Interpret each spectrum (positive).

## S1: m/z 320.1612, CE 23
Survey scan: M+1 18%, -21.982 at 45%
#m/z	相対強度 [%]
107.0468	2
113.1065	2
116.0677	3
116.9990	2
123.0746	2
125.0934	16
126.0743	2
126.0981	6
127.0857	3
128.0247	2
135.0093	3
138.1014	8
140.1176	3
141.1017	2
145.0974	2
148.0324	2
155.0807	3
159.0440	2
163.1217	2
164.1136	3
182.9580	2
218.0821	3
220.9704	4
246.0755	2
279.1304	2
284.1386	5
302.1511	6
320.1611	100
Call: Neutral losses: H2O to 302.1511, 2 H2O to 284.1386. Fragments with one fitting formula: 163.1217 C10H15N2+, 138.1014 C7H12N3+, 127.0857 C6H11N2O+, 113.1065 C6H13N2+. No formula scored well. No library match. RT 566 s.

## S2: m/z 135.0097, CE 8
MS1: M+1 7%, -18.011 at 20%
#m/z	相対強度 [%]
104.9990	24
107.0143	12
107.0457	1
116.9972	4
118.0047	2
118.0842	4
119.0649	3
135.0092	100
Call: Neutral losses: CO to 107.0143, CH2O to 104.9990. No formula scored well. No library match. RT 568 s.

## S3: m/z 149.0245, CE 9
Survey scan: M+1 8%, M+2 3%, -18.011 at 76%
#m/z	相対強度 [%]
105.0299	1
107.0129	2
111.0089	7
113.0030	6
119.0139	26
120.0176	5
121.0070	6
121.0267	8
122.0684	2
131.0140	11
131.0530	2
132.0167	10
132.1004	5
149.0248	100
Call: Neutral losses: H2O to 131.0140, CH2O to 119.0139, 2 H2O to 113.0030. No formula scored well. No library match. RT 568 s.

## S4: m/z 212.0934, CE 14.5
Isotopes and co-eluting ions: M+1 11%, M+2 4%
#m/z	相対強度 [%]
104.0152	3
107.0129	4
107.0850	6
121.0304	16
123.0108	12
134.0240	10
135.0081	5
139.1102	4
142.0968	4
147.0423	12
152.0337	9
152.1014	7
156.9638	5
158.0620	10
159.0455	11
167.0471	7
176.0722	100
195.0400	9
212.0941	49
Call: Neutral losses: 2 H2O to 176.0722, 3 H2O to 158.0620, C3H9NO2 to 121.0304. Fragments with one fitting formula: 107.0850 C8H11+. Formula candidates: C7H18NO4S+ (score 0.43, explains 37%). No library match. RT 572 s.

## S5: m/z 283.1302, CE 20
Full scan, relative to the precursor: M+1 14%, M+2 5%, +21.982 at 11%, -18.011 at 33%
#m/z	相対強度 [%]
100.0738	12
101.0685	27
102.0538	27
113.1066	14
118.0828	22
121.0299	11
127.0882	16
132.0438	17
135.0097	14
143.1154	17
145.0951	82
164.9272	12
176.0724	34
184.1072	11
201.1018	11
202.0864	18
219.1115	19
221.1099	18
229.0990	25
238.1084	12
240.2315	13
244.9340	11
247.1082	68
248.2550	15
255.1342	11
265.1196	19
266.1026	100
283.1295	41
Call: C10H23N2O5S+; most likely C10H22N2O5S as [M+H]+. No structure assigned. Estimated probability 0.73. RT 572 s.
Fragment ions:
100.0738 C5H10NO+
102.0538 C4H8NO2+
113.1066 C6H13N2+
121.0299 C4H9O2S+
132.0438 C8H6NO+
135.0097 C4H7O3S+
145.0951 C6H13N2O2+
176.0724 C7H14NO2S+
229.0990 C10H17N2O2S+
238.1084 C9H20NO4S+
247.1082 C10H19N2O3S+
255.1342 C9H23N2O4S+
265.1196 C10H21N2O4S+
266.1026 C10H20NO5S+
283.1295 precursor

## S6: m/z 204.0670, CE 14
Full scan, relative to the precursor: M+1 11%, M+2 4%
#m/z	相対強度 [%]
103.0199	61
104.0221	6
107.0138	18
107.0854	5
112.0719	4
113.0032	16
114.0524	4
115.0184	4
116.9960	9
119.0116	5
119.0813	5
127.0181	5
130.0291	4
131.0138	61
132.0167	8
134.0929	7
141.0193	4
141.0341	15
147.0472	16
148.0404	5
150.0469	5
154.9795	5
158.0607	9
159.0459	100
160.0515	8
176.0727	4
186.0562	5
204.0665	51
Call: Neutral losses: CH3NO to 159.0459, C3H9NO2 to 113.0032. No formula scored well. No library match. RT 573 s.

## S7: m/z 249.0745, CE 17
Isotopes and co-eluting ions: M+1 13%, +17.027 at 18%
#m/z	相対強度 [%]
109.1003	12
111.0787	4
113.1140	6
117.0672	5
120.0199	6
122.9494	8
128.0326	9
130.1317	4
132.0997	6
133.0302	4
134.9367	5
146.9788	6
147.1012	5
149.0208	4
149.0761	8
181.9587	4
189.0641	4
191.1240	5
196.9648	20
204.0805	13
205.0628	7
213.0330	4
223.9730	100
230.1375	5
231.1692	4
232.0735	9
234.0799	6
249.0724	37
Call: Fragments with one fitting formula: 128.0326 C5H6NO3+. No formula scored well. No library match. RT 573 s.

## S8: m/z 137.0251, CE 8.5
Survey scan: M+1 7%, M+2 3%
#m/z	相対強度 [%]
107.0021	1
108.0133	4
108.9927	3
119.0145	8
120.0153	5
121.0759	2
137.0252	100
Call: Neutral losses: H2O to 119.0145, C2H4 to 108.9927. No formula scored well. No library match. RT 575 s.

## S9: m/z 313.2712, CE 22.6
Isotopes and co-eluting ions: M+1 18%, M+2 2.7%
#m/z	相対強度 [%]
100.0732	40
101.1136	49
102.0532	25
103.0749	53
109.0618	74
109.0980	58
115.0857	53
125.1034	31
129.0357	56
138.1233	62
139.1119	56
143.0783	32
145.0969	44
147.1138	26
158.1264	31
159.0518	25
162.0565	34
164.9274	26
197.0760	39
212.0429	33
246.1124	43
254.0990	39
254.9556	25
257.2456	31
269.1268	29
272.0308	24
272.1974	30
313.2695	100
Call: Tentative composition C19H37O3+. A better scan would help confirm this. Much of the strong signal is not assigned to this ion. RT 576 s.

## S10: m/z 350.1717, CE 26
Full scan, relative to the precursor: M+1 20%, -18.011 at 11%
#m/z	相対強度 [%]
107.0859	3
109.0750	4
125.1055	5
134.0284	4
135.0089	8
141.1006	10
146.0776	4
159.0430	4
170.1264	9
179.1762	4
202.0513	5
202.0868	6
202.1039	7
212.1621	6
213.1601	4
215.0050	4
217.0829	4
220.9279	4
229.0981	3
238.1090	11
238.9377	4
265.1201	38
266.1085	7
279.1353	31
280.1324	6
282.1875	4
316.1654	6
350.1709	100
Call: Fragments with one fitting formula: 141.1006 C7H13N2O+, 109.0750 C6H9N2+. No formula scored well. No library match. RT 577 s.

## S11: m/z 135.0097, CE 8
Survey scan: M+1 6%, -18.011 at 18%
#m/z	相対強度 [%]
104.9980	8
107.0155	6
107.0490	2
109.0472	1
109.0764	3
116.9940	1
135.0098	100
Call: Neutral losses: CO to 107.0155, CH2O to 104.9980. No formula scored well. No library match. RT 579 s.

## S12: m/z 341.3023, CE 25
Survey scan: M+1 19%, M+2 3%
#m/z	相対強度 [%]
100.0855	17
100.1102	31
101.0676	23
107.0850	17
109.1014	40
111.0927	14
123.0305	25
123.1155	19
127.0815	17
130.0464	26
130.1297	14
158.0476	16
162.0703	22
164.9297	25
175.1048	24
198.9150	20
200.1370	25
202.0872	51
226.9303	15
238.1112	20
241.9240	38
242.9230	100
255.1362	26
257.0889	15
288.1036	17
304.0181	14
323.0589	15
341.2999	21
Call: Tentative composition C21H41O3+. Another ion of the same compound would help confirm this. Much of the strong signal is not assigned to this ion. RT 579 s.

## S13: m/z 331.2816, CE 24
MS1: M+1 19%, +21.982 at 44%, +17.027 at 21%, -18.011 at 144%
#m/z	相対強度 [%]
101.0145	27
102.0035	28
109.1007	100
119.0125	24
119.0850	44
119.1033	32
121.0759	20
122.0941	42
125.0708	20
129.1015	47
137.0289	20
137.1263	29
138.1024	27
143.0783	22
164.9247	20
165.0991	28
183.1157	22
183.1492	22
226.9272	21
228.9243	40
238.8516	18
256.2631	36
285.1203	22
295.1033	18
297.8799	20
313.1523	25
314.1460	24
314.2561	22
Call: Fragments with one fitting formula: 129.1015 C6H13N2O+, 109.1007 C8H13+. No formula scored well. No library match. RT 579 s.

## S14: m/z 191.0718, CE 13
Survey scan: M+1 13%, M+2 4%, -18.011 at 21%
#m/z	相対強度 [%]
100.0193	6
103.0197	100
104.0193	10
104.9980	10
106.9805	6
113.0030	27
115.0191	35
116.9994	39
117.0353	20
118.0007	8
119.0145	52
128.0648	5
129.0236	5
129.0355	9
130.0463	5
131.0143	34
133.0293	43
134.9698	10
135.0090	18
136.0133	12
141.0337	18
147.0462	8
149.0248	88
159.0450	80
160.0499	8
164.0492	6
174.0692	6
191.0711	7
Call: Neutral losses: CH4O to 159.0450, C3H6 to 149.0248, C4H8 to 135.0090. No formula scored well. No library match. RT 580 s.

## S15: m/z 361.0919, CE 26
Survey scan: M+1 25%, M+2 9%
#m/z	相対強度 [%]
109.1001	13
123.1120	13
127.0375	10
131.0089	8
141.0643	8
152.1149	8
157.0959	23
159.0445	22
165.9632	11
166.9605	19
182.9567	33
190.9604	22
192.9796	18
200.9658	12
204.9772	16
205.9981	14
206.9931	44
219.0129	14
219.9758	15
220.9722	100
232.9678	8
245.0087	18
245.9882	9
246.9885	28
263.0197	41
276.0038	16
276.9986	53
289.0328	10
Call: Probably not a sample metabolite as such: iron adduct ion, FeC14H25O7+. A better scan would help confirm this. Estimated probability 0.69. RT 580 s.

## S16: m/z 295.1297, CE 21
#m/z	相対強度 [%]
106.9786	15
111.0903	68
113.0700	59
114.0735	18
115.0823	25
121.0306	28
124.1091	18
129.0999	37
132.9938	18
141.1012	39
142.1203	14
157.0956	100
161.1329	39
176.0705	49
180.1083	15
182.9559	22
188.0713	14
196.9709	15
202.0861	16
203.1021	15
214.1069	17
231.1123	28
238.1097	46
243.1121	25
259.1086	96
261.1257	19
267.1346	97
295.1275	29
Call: Neutral losses: CO to 267.1346, 2 H2O to 259.1086, CH2O2 + H2O to 231.1123. Fragments with one fitting formula: 157.0956 C7H13N2O2+, 141.1012 C7H13N2O+, 113.0700 C5H9N2O+, 111.0903 C6H11N2+. No formula scored well. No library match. RT 580 s.

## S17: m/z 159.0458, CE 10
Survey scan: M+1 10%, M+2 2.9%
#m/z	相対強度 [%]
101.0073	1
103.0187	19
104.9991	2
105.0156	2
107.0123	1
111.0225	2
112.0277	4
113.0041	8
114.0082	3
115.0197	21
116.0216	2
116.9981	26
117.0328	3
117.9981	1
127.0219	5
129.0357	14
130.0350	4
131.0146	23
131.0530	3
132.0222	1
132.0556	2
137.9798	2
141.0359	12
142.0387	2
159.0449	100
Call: Neutral losses: H2O to 141.0359, C2H4 to 131.0146, CH2O to 129.0357, C3H6 to 116.9981. No formula scored well. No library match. RT 582 s.

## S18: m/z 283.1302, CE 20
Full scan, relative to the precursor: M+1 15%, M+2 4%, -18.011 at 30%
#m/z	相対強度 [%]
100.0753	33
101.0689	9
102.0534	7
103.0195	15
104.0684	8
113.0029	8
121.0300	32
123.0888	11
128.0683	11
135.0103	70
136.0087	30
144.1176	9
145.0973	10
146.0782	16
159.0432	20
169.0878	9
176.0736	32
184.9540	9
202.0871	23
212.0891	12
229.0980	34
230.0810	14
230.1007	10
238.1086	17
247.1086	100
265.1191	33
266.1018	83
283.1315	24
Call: C10H23N2O5S+; most likely C10H22N2O5S as [M+H]+. No structure assigned. Estimated probability 0.74. RT 583 s.
Fragment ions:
100.0753 C5H10NO+
102.0534 C4H8NO2+
103.0195 C4H7OS+
121.0300 C4H9O2S+
135.0103 C4H7O3S+
202.0871 C9H16NO2S+
229.0980 C10H17N2O2S+
238.1086 C9H20NO4S+
247.1086 C10H19N2O3S+
265.1191 C10H21N2O4S+
283.1315 precursor

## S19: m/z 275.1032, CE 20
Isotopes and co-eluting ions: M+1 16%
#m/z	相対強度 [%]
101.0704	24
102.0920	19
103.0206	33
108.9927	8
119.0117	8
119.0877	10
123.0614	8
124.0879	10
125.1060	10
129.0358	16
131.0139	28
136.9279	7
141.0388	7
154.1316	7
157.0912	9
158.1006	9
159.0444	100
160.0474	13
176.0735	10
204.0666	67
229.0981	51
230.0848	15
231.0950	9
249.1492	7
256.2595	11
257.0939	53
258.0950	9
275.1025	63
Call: Neutral losses: CH2O2 to 229.0981. Fragments with one fitting formula: 125.1060 C7H13N2+, 101.0704 C4H9N2O+. No formula scored well. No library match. RT 583 s.

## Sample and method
Organism: Homo sapiens
MS platform: Agilent 6550 QTOF
Method: HILIC positive mode
Material: follicular fluid
Clinical group: unexplained infertility
This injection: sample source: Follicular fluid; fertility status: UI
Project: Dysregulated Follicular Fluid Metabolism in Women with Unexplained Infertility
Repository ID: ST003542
